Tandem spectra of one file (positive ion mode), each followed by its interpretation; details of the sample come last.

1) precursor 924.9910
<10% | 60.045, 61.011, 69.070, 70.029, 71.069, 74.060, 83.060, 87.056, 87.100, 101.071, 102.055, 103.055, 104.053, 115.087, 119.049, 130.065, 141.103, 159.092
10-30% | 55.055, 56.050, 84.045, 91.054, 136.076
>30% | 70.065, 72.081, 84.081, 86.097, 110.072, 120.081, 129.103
Fragments with one fitting formula: 120.081 C8H10N+, 86.097 C5H12N+, 84.081 C5H10N+, 72.081 C4H10N+, 70.065 C4H8N+. Often a marker: 120.081 (phenylalanine immonium), 86.097 (leucine or isoleucine immonium), 84.081 (lysine or pipecolate immonium); isomers are possible. Formula: undetermined. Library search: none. tR 5.0 min.

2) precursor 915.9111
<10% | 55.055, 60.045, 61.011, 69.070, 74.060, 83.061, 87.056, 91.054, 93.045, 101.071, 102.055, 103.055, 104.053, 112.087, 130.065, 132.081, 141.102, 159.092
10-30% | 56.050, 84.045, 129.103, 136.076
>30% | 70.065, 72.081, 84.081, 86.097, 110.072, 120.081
Fragments with one fitting formula: 120.081 C8H10N+, 86.097 C5H12N+, 84.081 C5H10N+, 72.081 C4H10N+, 70.065 C4H8N+. Often a marker: 120.081 (phenylalanine immonium), 86.097 (leucine or isoleucine immonium), 84.081 (lysine or pipecolate immonium); isomers are possible. Formula: undetermined. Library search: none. tR 5.0 min.

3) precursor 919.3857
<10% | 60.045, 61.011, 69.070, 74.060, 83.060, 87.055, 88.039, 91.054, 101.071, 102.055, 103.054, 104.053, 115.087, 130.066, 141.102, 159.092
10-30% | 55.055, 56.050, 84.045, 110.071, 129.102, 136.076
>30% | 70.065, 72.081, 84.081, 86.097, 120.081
Fragments with one fitting formula: 120.081 C8H10N+, 86.097 C5H12N+, 84.081 C5H10N+, 72.081 C4H10N+, 70.065 C4H8N+. Often a marker: 120.081 (phenylalanine immonium), 86.097 (leucine or isoleucine immonium), 84.081 (lysine or pipecolate immonium); isomers are possible. Formula: undetermined. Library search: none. tR 5.0 min.

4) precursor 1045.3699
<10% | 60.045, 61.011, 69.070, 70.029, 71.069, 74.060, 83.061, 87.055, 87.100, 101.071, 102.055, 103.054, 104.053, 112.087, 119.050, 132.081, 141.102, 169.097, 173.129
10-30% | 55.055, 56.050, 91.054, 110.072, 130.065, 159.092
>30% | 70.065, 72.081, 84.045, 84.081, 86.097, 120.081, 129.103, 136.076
Fragments with one fitting formula: 120.081 C8H10N+, 86.097 C5H12N+, 84.081 C5H10N+, 72.081 C4H10N+, 70.065 C4H8N+. Often a marker: 120.081 (phenylalanine immonium), 86.097 (leucine or isoleucine immonium), 84.081 (lysine or pipecolate immonium); isomers are possible. Formula: undetermined. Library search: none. tR 5.0 min.

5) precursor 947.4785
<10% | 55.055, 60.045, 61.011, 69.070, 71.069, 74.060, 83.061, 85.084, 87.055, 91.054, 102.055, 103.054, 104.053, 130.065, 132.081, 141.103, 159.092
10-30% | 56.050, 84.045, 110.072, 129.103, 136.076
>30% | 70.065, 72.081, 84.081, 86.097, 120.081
Fragments with one fitting formula: 120.081 C8H10N+, 86.097 C5H12N+, 84.081 C5H10N+, 72.081 C4H10N+, 70.065 C4H8N+. Often a marker: 120.081 (phenylalanine immonium), 86.097 (leucine or isoleucine immonium), 84.081 (lysine or pipecolate immonium); isomers are possible. Formula: undetermined. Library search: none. tR 5.0 min.

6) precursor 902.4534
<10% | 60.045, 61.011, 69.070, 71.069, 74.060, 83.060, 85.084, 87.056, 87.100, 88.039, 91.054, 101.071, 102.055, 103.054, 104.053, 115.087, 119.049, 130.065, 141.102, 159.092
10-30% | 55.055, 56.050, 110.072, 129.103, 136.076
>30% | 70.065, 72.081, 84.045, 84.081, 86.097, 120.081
Fragments with one fitting formula: 120.081 C8H10N+, 86.097 C5H12N+, 84.081 C5H10N+, 72.081 C4H10N+, 70.065 C4H8N+. Often a marker: 120.081 (phenylalanine immonium), 86.097 (leucine or isoleucine immonium), 84.081 (lysine or pipecolate immonium); isomers are possible. Formula: undetermined. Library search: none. tR 5.0 min.

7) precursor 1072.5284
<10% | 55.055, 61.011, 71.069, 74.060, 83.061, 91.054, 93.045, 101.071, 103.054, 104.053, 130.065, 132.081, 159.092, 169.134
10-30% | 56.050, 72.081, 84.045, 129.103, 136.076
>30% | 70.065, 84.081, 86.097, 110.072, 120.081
Fragments with one fitting formula: 120.081 C8H10N+, 86.097 C5H12N+, 84.081 C5H10N+, 72.081 C4H10N+, 70.065 C4H8N+. Often a marker: 120.081 (phenylalanine immonium), 86.097 (leucine or isoleucine immonium), 84.081 (lysine or pipecolate immonium); isomers are possible. Formula: undetermined. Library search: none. tR 5.0 min.

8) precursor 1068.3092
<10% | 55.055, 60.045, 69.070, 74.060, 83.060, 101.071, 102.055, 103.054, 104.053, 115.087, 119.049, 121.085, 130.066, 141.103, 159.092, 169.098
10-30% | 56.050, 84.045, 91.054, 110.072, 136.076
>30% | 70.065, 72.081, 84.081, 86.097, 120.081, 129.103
Fragments with one fitting formula: 120.081 C8H10N+, 86.097 C5H12N+, 84.081 C5H10N+, 72.081 C4H10N+, 70.065 C4H8N+. Often a marker: 120.081 (phenylalanine immonium), 86.097 (leucine or isoleucine immonium), 84.081 (lysine or pipecolate immonium); isomers are possible. Formula: undetermined. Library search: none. tR 5.0 min.

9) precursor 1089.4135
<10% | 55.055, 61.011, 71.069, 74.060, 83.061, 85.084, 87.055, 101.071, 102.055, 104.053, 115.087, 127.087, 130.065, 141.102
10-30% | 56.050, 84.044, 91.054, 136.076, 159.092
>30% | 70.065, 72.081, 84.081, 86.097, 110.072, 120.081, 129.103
Fragments with one fitting formula: 120.081 C8H10N+, 86.097 C5H12N+, 84.081 C5H10N+, 72.081 C4H10N+, 70.065 C4H8N+. Often a marker: 120.081 (phenylalanine immonium), 86.097 (leucine or isoleucine immonium), 84.081 (lysine or pipecolate immonium); isomers are possible. Formula: undetermined. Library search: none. tR 5.0 min.

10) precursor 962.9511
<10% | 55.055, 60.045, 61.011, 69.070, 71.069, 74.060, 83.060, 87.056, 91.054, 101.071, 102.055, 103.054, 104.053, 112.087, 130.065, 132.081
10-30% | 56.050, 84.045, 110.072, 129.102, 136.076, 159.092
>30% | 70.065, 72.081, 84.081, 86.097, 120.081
Fragments with one fitting formula: 120.081 C8H10N+, 86.097 C5H12N+, 84.081 C5H10N+, 72.081 C4H10N+, 70.065 C4H8N+. Often a marker: 120.081 (phenylalanine immonium), 86.097 (leucine or isoleucine immonium), 84.081 (lysine or pipecolate immonium); isomers are possible. Formula: undetermined. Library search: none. tR 5.0 min.

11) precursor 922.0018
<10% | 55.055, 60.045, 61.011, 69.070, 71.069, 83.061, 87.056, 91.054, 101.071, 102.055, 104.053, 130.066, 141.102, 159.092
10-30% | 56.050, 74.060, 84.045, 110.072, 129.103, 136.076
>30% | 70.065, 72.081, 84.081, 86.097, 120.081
Fragments with one fitting formula: 120.081 C8H10N+, 86.097 C5H12N+, 84.081 C5H10N+, 72.081 C4H10N+, 70.065 C4H8N+. Often a marker: 120.081 (phenylalanine immonium), 86.097 (leucine or isoleucine immonium), 84.081 (lysine or pipecolate immonium); isomers are possible. Formula: undetermined. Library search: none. tR 5.0 min.

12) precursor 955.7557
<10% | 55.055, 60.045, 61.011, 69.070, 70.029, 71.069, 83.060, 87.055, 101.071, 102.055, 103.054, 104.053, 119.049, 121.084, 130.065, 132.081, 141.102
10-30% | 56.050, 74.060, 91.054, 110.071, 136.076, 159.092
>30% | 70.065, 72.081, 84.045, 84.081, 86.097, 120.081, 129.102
Fragments with one fitting formula: 120.081 C8H10N+, 86.097 C5H12N+, 84.081 C5H10N+, 72.081 C4H10N+, 70.065 C4H8N+. Often a marker: 120.081 (phenylalanine immonium), 86.097 (leucine or isoleucine immonium), 84.081 (lysine or pipecolate immonium); isomers are possible. Formula: undetermined. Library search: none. tR 5.0 min.

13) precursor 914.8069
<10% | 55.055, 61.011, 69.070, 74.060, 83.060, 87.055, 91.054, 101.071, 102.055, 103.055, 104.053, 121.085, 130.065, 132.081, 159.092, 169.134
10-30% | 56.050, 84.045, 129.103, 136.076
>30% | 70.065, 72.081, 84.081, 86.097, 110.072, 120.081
Fragments with one fitting formula: 120.081 C8H10N+, 86.097 C5H12N+, 84.081 C5H10N+, 72.081 C4H10N+, 70.065 C4H8N+. Often a marker: 120.081 (phenylalanine immonium), 86.097 (leucine or isoleucine immonium), 84.081 (lysine or pipecolate immonium); isomers are possible. Formula: undetermined. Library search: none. tR 5.0 min.

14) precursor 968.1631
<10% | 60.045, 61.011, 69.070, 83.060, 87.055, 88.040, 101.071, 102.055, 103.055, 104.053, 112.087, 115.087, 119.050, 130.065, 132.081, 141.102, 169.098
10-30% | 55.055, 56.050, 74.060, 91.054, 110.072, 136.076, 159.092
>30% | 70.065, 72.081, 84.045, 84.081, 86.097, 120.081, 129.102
Fragments with one fitting formula: 120.081 C8H10N+, 86.097 C5H12N+, 84.081 C5H10N+, 72.081 C4H10N+, 70.065 C4H8N+. Often a marker: 120.081 (phenylalanine immonium), 86.097 (leucine or isoleucine immonium), 84.081 (lysine or pipecolate immonium); isomers are possible. Formula: undetermined. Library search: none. tR 5.0 min.

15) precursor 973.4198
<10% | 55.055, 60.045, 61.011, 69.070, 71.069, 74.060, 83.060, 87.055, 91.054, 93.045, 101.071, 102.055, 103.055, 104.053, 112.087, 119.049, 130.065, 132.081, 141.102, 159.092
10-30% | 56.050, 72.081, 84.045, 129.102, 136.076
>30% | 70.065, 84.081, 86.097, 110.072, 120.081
Fragments with one fitting formula: 120.081 C8H10N+, 86.097 C5H12N+, 84.081 C5H10N+, 72.081 C4H10N+, 70.065 C4H8N+. Often a marker: 120.081 (phenylalanine immonium), 86.097 (leucine or isoleucine immonium), 84.081 (lysine or pipecolate immonium); isomers are possible. Formula: undetermined. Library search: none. tR 5.0 min.

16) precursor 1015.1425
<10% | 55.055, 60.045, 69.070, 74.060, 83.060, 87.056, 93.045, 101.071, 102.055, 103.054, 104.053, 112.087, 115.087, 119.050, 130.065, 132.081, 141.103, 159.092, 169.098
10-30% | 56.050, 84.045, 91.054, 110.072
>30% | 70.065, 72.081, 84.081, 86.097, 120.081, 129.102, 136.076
Fragments with one fitting formula: 120.081 C8H10N+, 86.097 C5H12N+, 84.081 C5H10N+, 72.081 C4H10N+, 70.065 C4H8N+. Often a marker: 120.081 (phenylalanine immonium), 86.097 (leucine or isoleucine immonium), 84.081 (lysine or pipecolate immonium); isomers are possible. Formula: undetermined. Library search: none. tR 5.0 min.

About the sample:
Sample origin: Mus musculus
MS platform: Q Exactive
Run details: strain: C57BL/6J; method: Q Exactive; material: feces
Data set: Hyperglycemic Gut Antibiotic Resilience
Repository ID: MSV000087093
